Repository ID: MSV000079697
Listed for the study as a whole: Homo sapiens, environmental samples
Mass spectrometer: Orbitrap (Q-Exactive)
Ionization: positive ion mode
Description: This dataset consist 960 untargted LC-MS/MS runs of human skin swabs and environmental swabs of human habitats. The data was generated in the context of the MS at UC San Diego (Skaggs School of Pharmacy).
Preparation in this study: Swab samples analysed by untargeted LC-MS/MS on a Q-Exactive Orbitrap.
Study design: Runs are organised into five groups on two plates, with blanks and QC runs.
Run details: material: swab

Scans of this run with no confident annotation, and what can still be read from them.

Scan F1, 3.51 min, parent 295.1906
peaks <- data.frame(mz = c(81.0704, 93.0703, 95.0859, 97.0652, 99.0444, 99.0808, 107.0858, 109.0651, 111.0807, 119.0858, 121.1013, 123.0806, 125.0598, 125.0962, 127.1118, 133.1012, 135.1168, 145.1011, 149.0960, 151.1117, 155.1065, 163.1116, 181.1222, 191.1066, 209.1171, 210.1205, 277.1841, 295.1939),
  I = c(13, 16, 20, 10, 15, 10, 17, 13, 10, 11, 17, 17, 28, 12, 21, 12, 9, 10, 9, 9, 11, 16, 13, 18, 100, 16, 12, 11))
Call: Likely formula C17H26O4 ([M+H]+, ion C17H27O4+). Estimated probability 0.89.
Assigned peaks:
81.0704 C6H9+
93.0703 C7H9+
95.0859 C7H11+
97.0652 C6H9O+
99.0444 C5H7O2+
99.0808 C6H11O+
107.0858 C8H11+
109.0651 C7H9O+
111.0807 C7H11O+
119.0858 C9H11+
121.1013 C9H13+
123.0806 C8H11O+
125.0598 C7H9O2+
125.0962 C8H13O+
127.1118 C8H15O+
133.1012 C10H13+
135.1168 C10H15+
145.1011 C11H13+
149.0960 C10H13O+
151.1117 C10H15O+
155.1065 C9H15O2+
163.1116 C11H15O+
181.1222 C11H17O2+
191.1066 C12H15O2+
209.1171 C12H17O3+ (C5H10O lost)
295.1939 C17H27O4+ (precursor)

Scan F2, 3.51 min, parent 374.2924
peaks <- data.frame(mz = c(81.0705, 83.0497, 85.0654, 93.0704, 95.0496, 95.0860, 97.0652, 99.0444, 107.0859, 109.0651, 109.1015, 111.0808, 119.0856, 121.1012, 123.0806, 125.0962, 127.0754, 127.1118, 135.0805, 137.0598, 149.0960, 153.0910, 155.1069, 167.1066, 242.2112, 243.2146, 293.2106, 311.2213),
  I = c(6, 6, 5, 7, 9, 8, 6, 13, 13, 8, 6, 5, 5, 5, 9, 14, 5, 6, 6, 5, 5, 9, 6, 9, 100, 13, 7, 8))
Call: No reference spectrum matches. No confident formula. By mass alone: 155.1069 C9H15O2+, 149.0960 C10H13O+, 135.0805 C9H11O+, 127.1118 C8H15O+, 127.0754 C7H11O2+, 125.0962 C8H13O+, 123.0806 C8H11O+, 121.1012 C9H13+, 119.0856 C9H11+, 111.0808 C7H11O+, 109.1015 C8H13+, 109.0651 C7H9O+, 107.0859 C8H11+, 99.0444 C5H7O2+, 97.0652 C6H9O+, 95.0860 C7H11+, 95.0496 C6H7O+, 93.0704 C7H9+, 85.0654 C5H9O+, 83.0497 C5H7O+, 81.0705 C6H9+.

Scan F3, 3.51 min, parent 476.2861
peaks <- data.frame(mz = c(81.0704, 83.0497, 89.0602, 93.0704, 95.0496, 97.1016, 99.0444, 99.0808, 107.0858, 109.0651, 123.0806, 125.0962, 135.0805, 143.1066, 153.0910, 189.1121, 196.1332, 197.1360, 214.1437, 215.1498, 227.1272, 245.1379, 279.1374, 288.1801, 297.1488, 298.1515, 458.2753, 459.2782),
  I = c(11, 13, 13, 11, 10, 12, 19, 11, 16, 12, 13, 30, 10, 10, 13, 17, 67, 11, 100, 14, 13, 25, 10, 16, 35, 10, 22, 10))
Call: Likely formula C23H41NO9 ([M+H]+, ion C23H42NO9+). Estimated probability 0.79.
Assigned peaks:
81.0704 C6H9+
83.0497 C5H7O+
89.0602 C4H9O2+
93.0704 C7H9+
95.0496 C6H7O+
97.1016 C7H13+
99.0444 C5H7O2+
99.0808 C6H11O+
107.0858 C8H11+
109.0651 C7H9O+
123.0806 C8H11O+
125.0962 C8H13O+
135.0805 C9H11O+
143.1066 C8H15O2+
153.0910 C9H13O2+
189.1121 C9H17O4+
196.1332 C11H18NO2+
214.1437 C11H20NO3+
227.1272 C12H19O4+
245.1379 C12H21O5+
288.1801 C14H26NO5+
458.2753 C23H40NO8+ (H2O lost)
Candidates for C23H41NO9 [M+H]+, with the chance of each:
O=C(O)CCCCCCCC(=O)OCC(O)COC(=O)CCCCCCCC(=O)NCCO (in silico): 0.14
not listed: 0.86

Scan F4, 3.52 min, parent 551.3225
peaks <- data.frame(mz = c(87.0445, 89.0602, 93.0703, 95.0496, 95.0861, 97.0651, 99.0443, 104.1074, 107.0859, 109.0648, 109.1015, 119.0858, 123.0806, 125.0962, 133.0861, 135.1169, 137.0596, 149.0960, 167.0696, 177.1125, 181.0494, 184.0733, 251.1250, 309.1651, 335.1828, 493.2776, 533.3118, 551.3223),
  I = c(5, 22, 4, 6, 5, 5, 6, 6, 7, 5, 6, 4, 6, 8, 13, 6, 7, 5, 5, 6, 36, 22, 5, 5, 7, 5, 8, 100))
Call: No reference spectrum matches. No confident formula. Neutral losses: H2O to 533.3118. By mass alone: 149.0960 C10H13O+, 135.1169 C10H15+, 133.0861 C6H13O3+, 125.0962 C8H13O+, 123.0806 C8H11O+, 119.0858 C9H11+, 109.1015 C8H13+, 109.0648 C7H9O+, 107.0859 C8H11+, 104.1074 C5H14NO+, 99.0443 C5H7O2+, 97.0651 C6H9O+, 95.0861 C7H11+, 95.0496 C6H7O+, 93.0703 C7H9+, 89.0602 C4H9O2+, 87.0445 C4H7O2+. Often a marker: 133.0861 (polyethylene glycol unit), 104.1074 (choline), 89.0602 (polyethylene glycol unit); isomers are possible.

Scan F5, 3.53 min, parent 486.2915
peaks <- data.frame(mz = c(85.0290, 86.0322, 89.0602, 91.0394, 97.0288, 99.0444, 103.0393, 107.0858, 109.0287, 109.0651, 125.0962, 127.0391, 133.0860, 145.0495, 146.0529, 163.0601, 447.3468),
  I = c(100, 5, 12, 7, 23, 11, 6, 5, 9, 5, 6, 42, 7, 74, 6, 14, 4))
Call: Likely formula C21H40O11 ([M+NH4]+, ion C21H44NO11+). Estimated probability 0.82.
Assigned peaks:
85.0290 C4H5O2+
89.0602 C4H9O2+
91.0394 C3H7O3+
97.0288 C5H5O2+
99.0444 C5H7O2+
103.0393 C4H7O3+
107.0858 C8H11+
109.0287 C6H5O2+
109.0651 C7H9O+
125.0962 C8H13O+
127.0391 C6H7O3+
133.0860 C6H13O3+
145.0495 C6H9O4+
163.0601 C6H11O5+

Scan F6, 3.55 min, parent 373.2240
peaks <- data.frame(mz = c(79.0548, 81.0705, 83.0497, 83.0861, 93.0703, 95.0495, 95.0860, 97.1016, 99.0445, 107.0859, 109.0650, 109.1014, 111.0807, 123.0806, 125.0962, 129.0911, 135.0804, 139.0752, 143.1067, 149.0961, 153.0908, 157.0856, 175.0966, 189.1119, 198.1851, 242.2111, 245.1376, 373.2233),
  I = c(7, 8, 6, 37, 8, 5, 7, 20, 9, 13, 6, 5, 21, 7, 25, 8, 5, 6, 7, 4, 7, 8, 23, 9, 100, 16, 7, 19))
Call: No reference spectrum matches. No confident formula. By mass alone: 143.1067 C8H15O2+, 129.0911 C7H13O2+, 125.0962 C8H13O+, 123.0806 C8H11O+, 111.0807 C7H11O+, 109.0650 C7H9O+, 107.0859 C8H11+, 99.0445 C5H7O2+, 97.1016 C7H13+, 95.0860 C7H11+, 93.0703 C7H9+, 83.0861 C6H11+, 83.0497 C5H7O+, 81.0705 C6H9+, 79.0548 C6H7+.

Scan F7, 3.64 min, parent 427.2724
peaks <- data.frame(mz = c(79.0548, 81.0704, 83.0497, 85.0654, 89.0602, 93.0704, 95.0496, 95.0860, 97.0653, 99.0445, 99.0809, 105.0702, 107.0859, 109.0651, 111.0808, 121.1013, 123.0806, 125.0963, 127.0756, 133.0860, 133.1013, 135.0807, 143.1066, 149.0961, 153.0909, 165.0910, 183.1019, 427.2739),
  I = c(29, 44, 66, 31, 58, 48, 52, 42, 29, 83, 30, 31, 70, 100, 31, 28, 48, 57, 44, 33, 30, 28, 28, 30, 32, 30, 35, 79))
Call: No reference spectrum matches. No confident formula. By mass alone: 149.0961 C10H13O+, 143.1066 C8H15O2+, 135.0807 C9H11O+, 133.1013 C10H13+, 133.0860 C6H13O3+, 127.0756 C7H11O2+, 125.0963 C8H13O+, 123.0806 C8H11O+, 121.1013 C9H13+, 111.0808 C7H11O+, 109.0651 C7H9O+, 107.0859 C8H11+, 105.0702 C8H9+, 99.0809 C6H11O+, 99.0445 C5H7O2+, 97.0653 C6H9O+, 95.0860 C7H11+, 95.0496 C6H7O+, 93.0704 C7H9+, 89.0602 C4H9O2+, 85.0654 C5H9O+, 83.0497 C5H7O+, 81.0704 C6H9+, 79.0548 C6H7+. Often a marker: 133.0860 (polyethylene glycol unit), 89.0602 (polyethylene glycol unit); isomers are possible.

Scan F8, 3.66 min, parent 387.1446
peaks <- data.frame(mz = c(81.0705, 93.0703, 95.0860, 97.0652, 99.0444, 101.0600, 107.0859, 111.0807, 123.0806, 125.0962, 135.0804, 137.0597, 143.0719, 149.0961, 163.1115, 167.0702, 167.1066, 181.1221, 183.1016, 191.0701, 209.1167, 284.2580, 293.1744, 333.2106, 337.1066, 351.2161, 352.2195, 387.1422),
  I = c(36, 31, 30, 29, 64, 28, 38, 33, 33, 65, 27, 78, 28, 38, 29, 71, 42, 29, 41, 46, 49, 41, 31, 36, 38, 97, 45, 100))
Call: Ion formula probably C21H23O7+. Estimated probability 0.88.
Assigned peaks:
81.0705 C6H9+
93.0703 C7H9+
95.0860 C7H11+
97.0652 C6H9O+
99.0444 C5H7O2+
101.0600 C5H9O2+
107.0859 C8H11+
111.0807 C7H11O+
123.0806 C8H11O+
125.0962 C8H13O+
135.0804 C9H11O+
137.0597 C8H9O2+
149.0961 C10H13O+
163.1115 C11H15O+
167.0702 C9H11O3+
167.1066 C10H15O2+
181.1221 C11H17O2+
183.1016 C10H15O3+
191.0701 C11H11O3+
209.1167 C12H17O3+
337.1066 C20H17O5+ (CH6O2 lost)
387.1422 C21H23O7+ (precursor)

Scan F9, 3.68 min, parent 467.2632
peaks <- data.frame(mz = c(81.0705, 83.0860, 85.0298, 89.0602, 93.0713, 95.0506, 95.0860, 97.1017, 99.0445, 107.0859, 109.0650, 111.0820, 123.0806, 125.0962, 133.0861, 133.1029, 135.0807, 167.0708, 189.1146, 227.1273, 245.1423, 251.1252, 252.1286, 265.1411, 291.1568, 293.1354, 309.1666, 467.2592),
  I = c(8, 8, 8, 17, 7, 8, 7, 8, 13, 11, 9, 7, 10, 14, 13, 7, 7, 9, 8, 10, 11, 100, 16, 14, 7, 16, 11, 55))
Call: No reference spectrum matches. No confident formula. By mass alone: 167.0708 C9H11O3+, 135.0807 C9H11O+, 133.0861 C6H13O3+, 125.0962 C8H13O+, 123.0806 C8H11O+, 109.0650 C7H9O+, 107.0859 C8H11+, 99.0445 C5H7O2+, 97.1017 C7H13+, 95.0860 C7H11+, 89.0602 C4H9O2+, 83.0860 C6H11+, 81.0705 C6H9+. Often a marker: 89.0602 (polyethylene glycol unit); isomers are possible.

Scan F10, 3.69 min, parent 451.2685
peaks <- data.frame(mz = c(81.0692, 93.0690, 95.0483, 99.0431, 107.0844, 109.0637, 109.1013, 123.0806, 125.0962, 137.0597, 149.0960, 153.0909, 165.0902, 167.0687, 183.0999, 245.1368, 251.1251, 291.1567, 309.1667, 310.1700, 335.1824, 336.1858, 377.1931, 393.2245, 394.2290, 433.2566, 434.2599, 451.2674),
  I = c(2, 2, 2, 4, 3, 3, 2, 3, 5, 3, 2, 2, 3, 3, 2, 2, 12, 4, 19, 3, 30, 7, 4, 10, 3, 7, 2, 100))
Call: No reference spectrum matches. No confident formula. By mass alone: 149.0960 C10H13O+, 125.0962 C8H13O+, 123.0806 C8H11O+, 109.1013 C8H13+.

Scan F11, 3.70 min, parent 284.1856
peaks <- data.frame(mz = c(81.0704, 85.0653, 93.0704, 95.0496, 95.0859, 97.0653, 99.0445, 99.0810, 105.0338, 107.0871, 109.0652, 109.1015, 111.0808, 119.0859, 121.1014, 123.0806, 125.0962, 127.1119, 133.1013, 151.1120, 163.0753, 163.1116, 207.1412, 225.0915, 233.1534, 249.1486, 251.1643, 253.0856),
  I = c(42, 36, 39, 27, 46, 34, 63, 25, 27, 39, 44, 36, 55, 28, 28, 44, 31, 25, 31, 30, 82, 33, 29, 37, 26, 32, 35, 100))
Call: Likely formula C15H22O4 ([M+NH4]+, ion C15H26NO4+). Estimated probability 0.89.
Assigned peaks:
81.0704 C6H9+
85.0653 C5H9O+
93.0704 C7H9+
95.0496 C6H7O+
95.0859 C7H11+
97.0653 C6H9O+
99.0445 C5H7O2+
99.0810 C6H11O+
105.0338 C7H5O+
109.0652 C7H9O+
109.1015 C8H13+
111.0808 C7H11O+
119.0859 C9H11+
121.1014 C9H13+
123.0806 C8H11O+
125.0962 C8H13O+
127.1119 C8H15O+
133.1013 C10H13+
151.1120 C10H15O+
163.1116 C11H15O+
249.1486 C15H21O3+ (H2O + NH3 lost)

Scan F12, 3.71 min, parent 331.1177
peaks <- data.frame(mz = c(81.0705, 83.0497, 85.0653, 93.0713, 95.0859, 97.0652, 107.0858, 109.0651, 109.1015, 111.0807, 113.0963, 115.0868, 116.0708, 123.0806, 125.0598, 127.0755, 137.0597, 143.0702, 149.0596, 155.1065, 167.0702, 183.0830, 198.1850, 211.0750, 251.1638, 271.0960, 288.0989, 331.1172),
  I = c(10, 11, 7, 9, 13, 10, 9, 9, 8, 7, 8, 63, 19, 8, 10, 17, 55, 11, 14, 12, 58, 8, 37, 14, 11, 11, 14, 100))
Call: Ion formula probably C18H19O6+. A better scan would help confirm this. Estimated probability 0.89.
Assigned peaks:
81.0705 C6H9+
83.0497 C5H7O+
85.0653 C5H9O+
95.0859 C7H11+
97.0652 C6H9O+
107.0858 C8H11+
109.0651 C7H9O+
109.1015 C8H13+
111.0807 C7H11O+
113.0963 C7H13O+
123.0806 C8H11O+
125.0598 C7H9O2+
127.0755 C7H11O2+
137.0597 C8H9O2+
143.0702 C7H11O3+
149.0596 C9H9O2+
167.0702 C9H11O3+
211.0750 C14H11O2+
271.0960 C16H15O4+ (C2H4O2 lost)
288.0989 C16H16O5+•
331.1172 C18H19O6+ (precursor)

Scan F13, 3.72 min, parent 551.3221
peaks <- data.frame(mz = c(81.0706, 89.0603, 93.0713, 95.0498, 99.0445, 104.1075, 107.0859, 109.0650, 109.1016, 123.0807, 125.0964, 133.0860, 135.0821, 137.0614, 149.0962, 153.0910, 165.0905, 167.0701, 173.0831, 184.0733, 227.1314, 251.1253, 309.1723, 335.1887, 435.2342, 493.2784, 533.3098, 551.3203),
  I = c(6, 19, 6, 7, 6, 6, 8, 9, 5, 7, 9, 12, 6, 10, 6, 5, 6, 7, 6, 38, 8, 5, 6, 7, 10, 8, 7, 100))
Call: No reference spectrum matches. No confident formula. By mass alone: 149.0962 C10H13O+, 133.0860 C6H13O3+, 125.0964 C8H13O+, 123.0807 C8H11O+, 109.1016 C8H13+, 109.0650 C7H9O+, 107.0859 C8H11+, 104.1075 C5H14NO+, 99.0445 C5H7O2+, 95.0498 C6H7O+, 89.0603 C4H9O2+, 81.0706 C6H9+. Often a marker: 133.0860 (polyethylene glycol unit), 89.0603 (polyethylene glycol unit); isomers are possible.

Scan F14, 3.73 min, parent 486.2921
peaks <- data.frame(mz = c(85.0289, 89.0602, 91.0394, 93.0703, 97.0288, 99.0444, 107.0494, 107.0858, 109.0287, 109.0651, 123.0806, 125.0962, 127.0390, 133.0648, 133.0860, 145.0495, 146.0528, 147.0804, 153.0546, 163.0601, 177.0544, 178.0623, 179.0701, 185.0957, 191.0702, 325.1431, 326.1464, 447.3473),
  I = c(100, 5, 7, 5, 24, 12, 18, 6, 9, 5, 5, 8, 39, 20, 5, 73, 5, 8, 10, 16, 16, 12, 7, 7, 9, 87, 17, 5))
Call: Likely formula C21H40O11 ([M+NH4]+, ion C21H44NO11+). A better scan would help confirm this. Estimated probability 0.71.
Assigned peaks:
85.0289 C4H5O2+
89.0602 C4H9O2+
91.0394 C3H7O3+
93.0703 C7H9+
97.0288 C5H5O2+
99.0444 C5H7O2+
107.0494 C7H7O+
107.0858 C8H11+
109.0287 C6H5O2+
109.0651 C7H9O+
123.0806 C8H11O+
125.0962 C8H13O+
127.0390 C6H7O3+
133.0648 C9H9O+
133.0860 C6H13O3+
145.0495 C6H9O4+
147.0804 C10H11O+
153.0546 C8H9O3+
163.0601 C6H11O5+
177.0544 C10H9O3+
178.0623 C10H10O3+•
179.0701 C10H11O3+
185.0957 C13H13O+
191.0702 C11H11O3+

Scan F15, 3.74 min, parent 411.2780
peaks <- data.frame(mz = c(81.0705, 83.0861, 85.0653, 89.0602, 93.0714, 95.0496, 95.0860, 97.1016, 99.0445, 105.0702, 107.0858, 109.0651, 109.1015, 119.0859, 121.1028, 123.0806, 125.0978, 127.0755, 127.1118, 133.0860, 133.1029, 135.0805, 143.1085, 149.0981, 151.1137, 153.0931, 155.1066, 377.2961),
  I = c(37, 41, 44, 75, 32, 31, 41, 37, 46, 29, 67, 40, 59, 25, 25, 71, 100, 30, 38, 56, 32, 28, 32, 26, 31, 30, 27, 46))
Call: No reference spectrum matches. No confident formula. By mass alone: 155.1066 C9H15O2+, 135.0805 C9H11O+, 133.0860 C6H13O3+, 127.1118 C8H15O+, 127.0755 C7H11O2+, 123.0806 C8H11O+, 119.0859 C9H11+, 109.1015 C8H13+, 109.0651 C7H9O+, 107.0858 C8H11+, 105.0702 C8H9+, 99.0445 C5H7O2+, 97.1016 C7H13+, 95.0860 C7H11+, 95.0496 C6H7O+, 89.0602 C4H9O2+, 85.0653 C5H9O+, 83.0861 C6H11+, 81.0705 C6H9+. Often a marker: 133.0860 (polyethylene glycol unit), 89.0602 (polyethylene glycol unit); isomers are possible.

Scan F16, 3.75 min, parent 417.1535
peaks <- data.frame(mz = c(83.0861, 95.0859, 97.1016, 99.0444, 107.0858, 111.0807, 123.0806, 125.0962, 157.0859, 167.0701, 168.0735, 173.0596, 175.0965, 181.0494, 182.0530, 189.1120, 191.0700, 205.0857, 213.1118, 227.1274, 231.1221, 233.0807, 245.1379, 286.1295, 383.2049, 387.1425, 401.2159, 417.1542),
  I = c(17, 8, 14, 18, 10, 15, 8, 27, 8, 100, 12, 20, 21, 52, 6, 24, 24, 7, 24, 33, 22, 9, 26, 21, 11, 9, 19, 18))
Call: Likely formula C22H24O8 ([M+H]+, ion C22H25O8+). Estimated probability 0.76.
Assigned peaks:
83.0861 C6H11+
95.0859 C7H11+
97.1016 C7H13+
99.0444 C5H7O2+
107.0858 C8H11+
111.0807 C7H11O+
123.0806 C8H11O+
125.0962 C8H13O+
157.0859 C8H13O3+
167.0701 C9H11O3+
173.0596 C11H9O2+
175.0965 C8H15O4+
181.0494 C9H9O4+
189.1120 C9H17O4+
191.0700 C11H11O3+
205.0857 C12H13O3+
213.1118 C11H17O4+
227.1274 C12H19O4+
231.1221 C11H19O5+
233.0807 C13H13O4+
417.1542 C22H25O8+ (precursor)
Candidates, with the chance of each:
COc1cc(C2OCC3C(c4cc(OC)c5c(c4)OCO5)OCC23)cc(OC)c1O as [M+H]+: 0.07
COc1cc(C2OCC3C(c4cc(OC)c(O)c(OC)c4)OCC23)cc(C=O)c1O as [M+H]+: 0.04
Ciwujiatone, COc1cc(C(=O)C2COC(c3cc(OC)c(O)c(OC)c3)C2CO)cc(OC)c1O as [M+H-H2O]+: 0.04
1-Acetoxypinoresinol, COc1cc(C2OCC3(OC(C)=O)C(c4ccc(O)c(OC)c4)OCC23)ccc1O as [M+H]+: 0.04
not listed: 0.81

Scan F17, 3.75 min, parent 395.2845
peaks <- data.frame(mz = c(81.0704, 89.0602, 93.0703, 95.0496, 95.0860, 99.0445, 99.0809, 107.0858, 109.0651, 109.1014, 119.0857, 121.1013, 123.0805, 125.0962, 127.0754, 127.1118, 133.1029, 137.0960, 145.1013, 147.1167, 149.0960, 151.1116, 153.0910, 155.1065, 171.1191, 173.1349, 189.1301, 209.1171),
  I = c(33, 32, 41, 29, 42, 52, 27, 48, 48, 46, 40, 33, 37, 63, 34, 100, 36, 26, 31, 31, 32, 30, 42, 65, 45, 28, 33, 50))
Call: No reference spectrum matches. No confident formula. By mass alone: 151.1116 C10H15O+, 149.0960 C10H13O+, 147.1167 C11H15+, 145.1013 C11H13+, 137.0960 C9H13O+, 127.1118 C8H15O+, 127.0754 C7H11O2+, 125.0962 C8H13O+, 123.0805 C8H11O+, 121.1013 C9H13+, 119.0857 C9H11+, 109.1014 C8H13+, 109.0651 C7H9O+, 107.0858 C8H11+, 99.0809 C6H11O+, 99.0445 C5H7O2+, 95.0860 C7H11+, 95.0496 C6H7O+, 93.0703 C7H9+, 89.0602 C4H9O2+, 81.0704 C6H9+. Often a marker: 89.0602 (polyethylene glycol unit); isomers are possible.

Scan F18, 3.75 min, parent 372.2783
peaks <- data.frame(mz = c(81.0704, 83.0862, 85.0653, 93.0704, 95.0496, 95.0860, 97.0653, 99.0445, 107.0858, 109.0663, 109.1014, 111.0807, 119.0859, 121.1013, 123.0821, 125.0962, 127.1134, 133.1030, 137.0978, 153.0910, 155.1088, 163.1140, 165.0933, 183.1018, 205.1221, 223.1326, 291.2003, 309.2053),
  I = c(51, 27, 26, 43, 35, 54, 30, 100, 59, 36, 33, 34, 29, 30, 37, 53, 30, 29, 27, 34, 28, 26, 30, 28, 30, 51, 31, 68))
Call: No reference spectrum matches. No confident formula. By mass alone: 125.0962 C8H13O+, 121.1013 C9H13+, 119.0859 C9H11+, 111.0807 C7H11O+, 109.1014 C8H13+, 107.0858 C8H11+, 99.0445 C5H7O2+, 97.0653 C6H9O+, 95.0860 C7H11+, 95.0496 C6H7O+, 93.0704 C7H9+, 85.0653 C5H9O+, 83.0862 C6H11+, 81.0704 C6H9+.

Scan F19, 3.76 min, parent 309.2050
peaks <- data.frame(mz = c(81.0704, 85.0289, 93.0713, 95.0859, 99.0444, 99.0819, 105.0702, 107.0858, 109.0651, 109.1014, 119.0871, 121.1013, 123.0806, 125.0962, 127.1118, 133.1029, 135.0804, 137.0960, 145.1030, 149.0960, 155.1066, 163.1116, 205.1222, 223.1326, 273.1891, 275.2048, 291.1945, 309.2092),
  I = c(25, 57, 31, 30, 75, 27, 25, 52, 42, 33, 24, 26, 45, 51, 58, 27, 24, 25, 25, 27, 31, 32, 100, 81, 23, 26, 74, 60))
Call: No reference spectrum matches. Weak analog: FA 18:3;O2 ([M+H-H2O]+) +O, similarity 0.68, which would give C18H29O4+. Ranked ion formulas (unconfirmed): C18H29O4+ (78% of fragment height). Under C18H29O4+: fragments: 223.1326 C13H19O3+, 205.1222 C13H17O2+, 163.1116 C11H15O+, 155.1066 C9H15O2+, 149.0960 C10H13O+, 137.0960 C9H13O+, 135.0804 C9H11O+, 127.1118 C8H15O+, 125.0962 C8H13O+, 123.0806 C8H11O+, 121.1013 C9H13+, 109.1014 C8H13+, 109.0651 C7H9O+, 107.0858 C8H11+, 105.0702 C8H9+, 99.0444 C5H7O2+, 95.0859 C7H11+, 85.0289 C4H5O2+, 81.0704 C6H9+. Neutral losses: H2O to 291.1945.
